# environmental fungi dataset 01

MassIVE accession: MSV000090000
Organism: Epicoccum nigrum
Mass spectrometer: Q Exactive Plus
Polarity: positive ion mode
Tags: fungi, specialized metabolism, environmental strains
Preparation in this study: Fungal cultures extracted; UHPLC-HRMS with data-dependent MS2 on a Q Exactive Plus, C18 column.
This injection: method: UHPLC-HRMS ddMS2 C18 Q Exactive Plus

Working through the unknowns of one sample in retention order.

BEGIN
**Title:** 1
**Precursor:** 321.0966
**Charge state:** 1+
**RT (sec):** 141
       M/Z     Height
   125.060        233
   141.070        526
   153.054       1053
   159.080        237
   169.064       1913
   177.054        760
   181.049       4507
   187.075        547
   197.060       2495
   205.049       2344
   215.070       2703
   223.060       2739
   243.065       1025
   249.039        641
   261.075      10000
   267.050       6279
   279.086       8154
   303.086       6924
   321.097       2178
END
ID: Small ions: 141.070 C11H9+.

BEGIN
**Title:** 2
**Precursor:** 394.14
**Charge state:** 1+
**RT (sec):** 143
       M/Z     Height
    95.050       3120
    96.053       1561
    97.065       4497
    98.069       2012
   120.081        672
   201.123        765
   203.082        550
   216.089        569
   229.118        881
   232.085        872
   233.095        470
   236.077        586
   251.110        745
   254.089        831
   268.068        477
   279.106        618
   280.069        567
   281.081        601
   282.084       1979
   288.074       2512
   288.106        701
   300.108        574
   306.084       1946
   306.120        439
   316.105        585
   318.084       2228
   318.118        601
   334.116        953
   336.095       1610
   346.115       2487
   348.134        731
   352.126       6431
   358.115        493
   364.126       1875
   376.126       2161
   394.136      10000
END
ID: Small ions: 120.081 C8H10N+, 97.065 C6H9O+, 95.050 C6H7O+.

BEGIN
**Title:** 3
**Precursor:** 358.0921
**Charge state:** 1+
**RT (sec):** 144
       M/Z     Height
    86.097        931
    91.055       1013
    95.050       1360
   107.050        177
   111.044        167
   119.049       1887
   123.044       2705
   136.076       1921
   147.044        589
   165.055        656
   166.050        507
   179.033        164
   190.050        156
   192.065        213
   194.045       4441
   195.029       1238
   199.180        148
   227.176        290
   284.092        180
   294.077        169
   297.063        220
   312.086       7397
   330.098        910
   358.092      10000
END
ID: Small ions: 136.076 C8H10NO+, 123.044 C7H7O2+, 95.050 C6H7O+.

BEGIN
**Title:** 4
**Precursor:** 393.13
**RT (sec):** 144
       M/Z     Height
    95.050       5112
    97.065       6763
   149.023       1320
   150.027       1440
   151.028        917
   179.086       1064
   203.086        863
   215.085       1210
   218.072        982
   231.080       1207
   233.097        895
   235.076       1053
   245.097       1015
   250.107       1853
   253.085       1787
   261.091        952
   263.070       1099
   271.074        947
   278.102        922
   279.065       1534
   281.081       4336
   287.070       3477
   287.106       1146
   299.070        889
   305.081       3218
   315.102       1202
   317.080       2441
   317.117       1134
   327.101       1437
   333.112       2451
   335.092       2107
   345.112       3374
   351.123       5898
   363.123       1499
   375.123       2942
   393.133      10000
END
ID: Likely metal adduct ion. (p = 0.56)

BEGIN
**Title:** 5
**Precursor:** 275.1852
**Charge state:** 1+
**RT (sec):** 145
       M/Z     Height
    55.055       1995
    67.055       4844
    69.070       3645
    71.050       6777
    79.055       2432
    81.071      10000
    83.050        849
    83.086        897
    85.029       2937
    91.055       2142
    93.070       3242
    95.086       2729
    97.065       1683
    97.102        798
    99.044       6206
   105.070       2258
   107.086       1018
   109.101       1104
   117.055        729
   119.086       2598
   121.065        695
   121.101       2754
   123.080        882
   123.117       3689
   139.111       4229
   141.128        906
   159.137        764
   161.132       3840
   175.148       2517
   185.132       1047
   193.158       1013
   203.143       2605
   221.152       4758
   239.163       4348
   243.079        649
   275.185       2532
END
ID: Small ions: 123.117 C9H15+, 99.044 C5H7O2+, 81.071 C6H9+.

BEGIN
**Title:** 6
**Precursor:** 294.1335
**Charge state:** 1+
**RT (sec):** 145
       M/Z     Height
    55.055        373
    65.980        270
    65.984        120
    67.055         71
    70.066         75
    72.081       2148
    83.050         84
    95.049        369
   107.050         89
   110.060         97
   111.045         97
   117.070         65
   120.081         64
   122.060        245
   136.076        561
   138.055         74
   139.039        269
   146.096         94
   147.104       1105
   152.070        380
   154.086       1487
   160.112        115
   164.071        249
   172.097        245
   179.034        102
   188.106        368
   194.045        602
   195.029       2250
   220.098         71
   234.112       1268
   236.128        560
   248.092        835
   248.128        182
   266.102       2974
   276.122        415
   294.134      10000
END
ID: Small ions: 122.060 C7H8NO+, 95.049 C6H7O+.

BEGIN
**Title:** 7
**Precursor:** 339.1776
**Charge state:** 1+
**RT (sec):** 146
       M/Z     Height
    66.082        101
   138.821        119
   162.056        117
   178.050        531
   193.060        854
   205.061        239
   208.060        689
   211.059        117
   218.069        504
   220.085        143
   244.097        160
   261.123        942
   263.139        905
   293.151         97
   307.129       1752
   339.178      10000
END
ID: No annotation.

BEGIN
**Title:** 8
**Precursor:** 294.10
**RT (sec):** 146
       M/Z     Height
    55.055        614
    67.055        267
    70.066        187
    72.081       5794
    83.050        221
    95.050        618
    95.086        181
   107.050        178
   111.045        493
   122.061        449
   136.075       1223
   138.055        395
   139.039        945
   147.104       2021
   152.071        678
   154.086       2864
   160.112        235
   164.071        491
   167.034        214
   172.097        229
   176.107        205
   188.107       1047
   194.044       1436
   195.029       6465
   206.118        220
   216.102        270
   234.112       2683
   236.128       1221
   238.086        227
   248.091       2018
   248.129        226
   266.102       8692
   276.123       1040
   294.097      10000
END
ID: Small ions: 152.071 C8H10NO2+, 95.050 C6H7O+, 72.081 C4H10N+.

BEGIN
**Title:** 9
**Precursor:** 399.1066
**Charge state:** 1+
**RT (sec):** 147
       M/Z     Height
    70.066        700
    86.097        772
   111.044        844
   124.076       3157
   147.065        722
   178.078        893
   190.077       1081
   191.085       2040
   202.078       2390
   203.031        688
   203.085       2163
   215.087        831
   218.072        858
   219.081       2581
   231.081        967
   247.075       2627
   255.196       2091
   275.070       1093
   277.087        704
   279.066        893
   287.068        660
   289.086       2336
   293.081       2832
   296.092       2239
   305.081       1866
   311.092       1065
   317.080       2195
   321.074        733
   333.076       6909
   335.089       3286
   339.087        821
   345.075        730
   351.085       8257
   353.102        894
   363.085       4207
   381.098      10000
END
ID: Small ions: 124.076 C7H10NO+, 111.044 C6H7O2+, 70.066 C4H8N+.

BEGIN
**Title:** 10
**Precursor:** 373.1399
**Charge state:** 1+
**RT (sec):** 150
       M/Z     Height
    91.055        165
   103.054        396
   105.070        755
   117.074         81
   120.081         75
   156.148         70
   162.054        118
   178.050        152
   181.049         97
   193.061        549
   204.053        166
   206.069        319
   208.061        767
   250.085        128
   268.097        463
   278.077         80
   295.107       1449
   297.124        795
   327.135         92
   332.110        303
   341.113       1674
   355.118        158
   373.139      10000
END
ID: Small ions: 105.070 C8H9+, 103.054 C8H7+, 91.055 C7H7+.

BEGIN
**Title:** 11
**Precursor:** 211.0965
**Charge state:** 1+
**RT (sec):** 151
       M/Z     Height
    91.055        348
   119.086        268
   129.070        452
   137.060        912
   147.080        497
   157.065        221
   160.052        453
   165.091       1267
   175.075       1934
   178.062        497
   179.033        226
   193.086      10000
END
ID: Unknown.

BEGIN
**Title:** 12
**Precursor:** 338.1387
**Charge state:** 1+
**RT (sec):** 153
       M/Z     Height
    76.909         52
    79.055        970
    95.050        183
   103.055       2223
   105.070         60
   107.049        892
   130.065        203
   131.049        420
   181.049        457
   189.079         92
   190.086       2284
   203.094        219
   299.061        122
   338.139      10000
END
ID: Small ions: 131.049 C9H7O+, 107.049 C7H7O+, 103.055 C8H7+.

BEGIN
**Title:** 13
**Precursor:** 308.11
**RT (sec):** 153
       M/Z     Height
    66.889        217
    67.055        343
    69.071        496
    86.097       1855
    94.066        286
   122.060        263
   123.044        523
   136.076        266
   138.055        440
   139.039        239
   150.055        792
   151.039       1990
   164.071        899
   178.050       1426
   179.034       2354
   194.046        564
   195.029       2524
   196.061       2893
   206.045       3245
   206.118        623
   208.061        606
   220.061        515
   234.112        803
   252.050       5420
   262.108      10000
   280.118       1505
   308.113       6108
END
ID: Small ions: 151.039 C8H7O3+, 150.055 C8H8NO2+, 86.097 C5H12N+.

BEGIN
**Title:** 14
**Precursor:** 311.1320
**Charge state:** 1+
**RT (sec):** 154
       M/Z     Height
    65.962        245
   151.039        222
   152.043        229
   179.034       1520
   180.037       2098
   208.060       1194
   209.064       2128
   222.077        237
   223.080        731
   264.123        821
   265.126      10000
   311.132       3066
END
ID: Ion formula C15H20NO6+; adduct and structure open. The selected precursor is its M+1 isotope peak.

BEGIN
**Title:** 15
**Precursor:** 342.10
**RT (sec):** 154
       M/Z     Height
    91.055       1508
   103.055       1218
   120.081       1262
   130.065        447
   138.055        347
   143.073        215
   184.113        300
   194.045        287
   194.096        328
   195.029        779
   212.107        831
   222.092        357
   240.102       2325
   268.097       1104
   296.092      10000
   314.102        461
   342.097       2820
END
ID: Small ions: 120.081 C8H10N+, 103.055 C8H7+, 91.055 C7H7+.

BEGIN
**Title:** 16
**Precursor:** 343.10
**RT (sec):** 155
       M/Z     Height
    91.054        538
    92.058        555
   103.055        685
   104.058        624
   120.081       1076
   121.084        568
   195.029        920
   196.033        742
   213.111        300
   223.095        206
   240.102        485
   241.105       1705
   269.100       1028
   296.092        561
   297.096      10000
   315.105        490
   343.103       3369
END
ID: Small ions: 120.081 C8H10N+, 103.055 C8H7+, 91.054 C7H7+.
